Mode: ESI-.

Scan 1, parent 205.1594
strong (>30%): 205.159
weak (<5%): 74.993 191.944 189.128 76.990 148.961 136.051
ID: Ion formula probably C14H21O-. A better scan would help confirm this. Retention 15.7 min. CE 35.

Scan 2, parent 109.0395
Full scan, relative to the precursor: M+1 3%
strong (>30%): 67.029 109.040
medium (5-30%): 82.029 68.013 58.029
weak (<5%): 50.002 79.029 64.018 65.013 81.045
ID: Precursor loses HCN to 82.029, C2H2O to 67.029. Fragments with one fitting formula: 68.013 C3H2NO-, 67.029 C3H3N2-. Retention 15.8 min. CE 35.

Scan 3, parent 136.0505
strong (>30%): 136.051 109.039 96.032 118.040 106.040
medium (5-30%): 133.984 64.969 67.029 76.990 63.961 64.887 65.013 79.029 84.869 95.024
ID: Ion formula probably C6H6N3O-. A better scan would help confirm this. (p = 0.81). Retention 15.8 min. CE 35.
Peak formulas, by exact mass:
  65.013: C3HN2- loss of C3H5NO
  67.029: C3H3N2- loss of C3H3NO
  79.029: C4H3N2- loss of C2H3NO
  95.024: C4H3N2O- loss of C2H3N
  106.040: C5H4N3- loss of CH2O
  109.039: C5H5N2O- loss of HCN
  118.040: C6H4N3- loss of H2O
  136.051: C6H6N3O- precursor

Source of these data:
Instrument: Q Exactive
Run details: material: standard mix of compounds in water; method: HILIC negative mode DDA; run type: standard; sample source: Standards; chromatography: HILIC; SeQuant ZIC- pHILIC (150 x 2.1mm,5um)
Data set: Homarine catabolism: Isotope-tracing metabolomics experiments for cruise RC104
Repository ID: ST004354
